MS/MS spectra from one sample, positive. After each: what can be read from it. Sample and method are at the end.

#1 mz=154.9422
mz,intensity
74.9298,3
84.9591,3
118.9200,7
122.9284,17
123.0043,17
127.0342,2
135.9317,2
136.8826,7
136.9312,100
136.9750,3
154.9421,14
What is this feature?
Reads as inorganic or metal-containing ion. Estimated probability 0.80. tR 3.0 min.

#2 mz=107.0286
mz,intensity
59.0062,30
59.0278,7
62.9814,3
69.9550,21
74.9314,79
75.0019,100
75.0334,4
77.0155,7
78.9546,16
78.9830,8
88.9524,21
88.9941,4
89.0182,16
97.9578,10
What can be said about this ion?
Precursor loses H2O to 89.0182, CH4O to 75.0019. Formula: undetermined. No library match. tR 3.0 min.

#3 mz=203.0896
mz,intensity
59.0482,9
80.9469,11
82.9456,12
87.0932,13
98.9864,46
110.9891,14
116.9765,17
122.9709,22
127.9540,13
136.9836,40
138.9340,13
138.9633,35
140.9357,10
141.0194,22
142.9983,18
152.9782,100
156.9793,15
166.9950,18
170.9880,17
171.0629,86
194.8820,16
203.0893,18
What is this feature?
Precursor loses CH4O to 171.0629. Formula: undetermined. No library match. tR 3.0 min.

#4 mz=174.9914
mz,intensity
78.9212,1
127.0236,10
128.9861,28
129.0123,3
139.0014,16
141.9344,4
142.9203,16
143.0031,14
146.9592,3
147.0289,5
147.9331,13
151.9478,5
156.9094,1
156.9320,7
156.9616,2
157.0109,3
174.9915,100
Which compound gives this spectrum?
Reads as inorganic or metal-containing ion. This scan alone may not settle the call. Estimated probability 0.78. tR 3.1 min.

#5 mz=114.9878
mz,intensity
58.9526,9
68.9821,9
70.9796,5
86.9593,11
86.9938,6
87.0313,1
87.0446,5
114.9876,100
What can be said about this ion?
Reads as inorganic or metal-containing ion. Estimated probability 0.80. tR 3.1 min.

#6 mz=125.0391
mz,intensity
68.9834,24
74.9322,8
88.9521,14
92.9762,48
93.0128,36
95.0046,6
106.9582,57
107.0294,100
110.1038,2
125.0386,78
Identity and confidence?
Likely aluminium adduct ion: AlC2H10O4+. Estimated probability 0.79. tR 3.1 min.

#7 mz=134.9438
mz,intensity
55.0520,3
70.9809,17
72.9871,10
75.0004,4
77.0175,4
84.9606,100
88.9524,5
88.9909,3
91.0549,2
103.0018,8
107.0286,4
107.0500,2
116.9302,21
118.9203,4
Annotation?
Reads as inorganic or metal-containing ion. Estimated probability 0.80. tR 3.1 min.

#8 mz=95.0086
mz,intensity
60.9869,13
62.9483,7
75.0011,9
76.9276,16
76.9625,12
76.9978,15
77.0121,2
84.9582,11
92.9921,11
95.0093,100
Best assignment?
Reads as inorganic or metal-containing ion. This scan alone may not settle the call. Estimated probability 0.72. tR 3.1 min.

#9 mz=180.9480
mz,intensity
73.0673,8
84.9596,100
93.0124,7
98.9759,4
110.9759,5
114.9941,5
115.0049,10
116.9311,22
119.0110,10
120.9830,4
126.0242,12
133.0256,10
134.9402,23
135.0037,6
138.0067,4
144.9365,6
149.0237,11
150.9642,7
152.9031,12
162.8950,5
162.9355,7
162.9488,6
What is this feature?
Reads as inorganic or metal-containing ion. Estimated probability 0.80. tR 3.1 min.

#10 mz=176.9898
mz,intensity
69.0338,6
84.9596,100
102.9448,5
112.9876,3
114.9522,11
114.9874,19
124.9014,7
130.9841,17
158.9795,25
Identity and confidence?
Reads as inorganic or metal-containing ion. Estimated probability 0.80. tR 3.1 min.

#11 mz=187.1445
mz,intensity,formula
56.9659,3,
58.0654,100,C3H8N+
70.0654,10,C4H8N+
74.9322,9,
84.0448,7,C4H6NO+
106.9551,9,
112.0741,9,C6H10NO+
118.9200,4,
120.9834,5,
122.9492,5,
123.1120,6,
126.1288,9,C8H16N+
130.9803,6,
136.9306,35,
140.1418,4,
140.9236,6,
141.1501,4,
154.9700,3,
155.0062,7,
168.8930,7,
170.1145,7,
187.1448,75,precursor
Annotation?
Tentatively 2,2,6,6-tetramethyl-4-nitropiperidine, CC1(C)CC([N+](=O)[O-])CC(C)(C)N1 (C9H18N2O2, [M+H]+). Likely class: Allyl-type 1,3-dipolar organic compounds. Estimated probability 0.63. tR 3.2 min.
Possible structures for C9H18N2O2 [M+H]+ (probability): 2,2,6,6-tetramethyl-4-nitropiperidine, CC1(C)CC([N+](=O)[O-])CC(C)(C)N1 (63%) | (2,2,6,6-tetramethylpiperidin-4-yl) nitrite, CC1(C)CC(ON=O)CC(C)(C)N1 (4%) | none of these (33%)

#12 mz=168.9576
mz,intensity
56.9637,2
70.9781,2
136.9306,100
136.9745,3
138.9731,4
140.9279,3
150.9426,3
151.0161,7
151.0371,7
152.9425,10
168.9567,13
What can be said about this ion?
Reads as inorganic or metal-containing ion. Estimated probability 0.80. tR 3.2 min.

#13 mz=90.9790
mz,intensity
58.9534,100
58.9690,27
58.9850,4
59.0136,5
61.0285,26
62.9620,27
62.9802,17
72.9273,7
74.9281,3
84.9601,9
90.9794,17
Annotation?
Reads as inorganic or metal-containing ion. Estimated probability 0.80. tR 3.2 min.

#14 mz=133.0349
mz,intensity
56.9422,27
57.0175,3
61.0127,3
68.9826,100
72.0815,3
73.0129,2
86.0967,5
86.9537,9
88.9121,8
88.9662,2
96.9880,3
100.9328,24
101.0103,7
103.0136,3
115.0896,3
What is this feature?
Likely magnesium adduct ion: MgC3H9O4+. Estimated probability 0.74. tR 3.2 min.

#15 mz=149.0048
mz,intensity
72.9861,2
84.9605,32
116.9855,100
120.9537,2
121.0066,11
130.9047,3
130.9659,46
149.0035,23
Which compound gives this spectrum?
Reads as inorganic or metal-containing ion. Estimated probability 0.80. tR 3.3 min.

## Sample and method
Source: Mus musculus
Instrument: 6545 Q-TOF LC/MS
Preparation in this study: BALF extracted with chloroform-methanol-water (1:3:1); LC-MS/MS on Agilent 6545 Q-TOF, Poroshell 120 SB-C18 column (2.1x100 mm, 2.7 um), positive mode.
Run details: extract: chloroform-methanol-water (1:3:1); treatment: LPS ARDS plus IL4 engineered EVs; health: ARDS model; material: bronchoalveolar lavage fluid; latitude and longitude as deposited: 40.00 N, 83.02 W
Dataset: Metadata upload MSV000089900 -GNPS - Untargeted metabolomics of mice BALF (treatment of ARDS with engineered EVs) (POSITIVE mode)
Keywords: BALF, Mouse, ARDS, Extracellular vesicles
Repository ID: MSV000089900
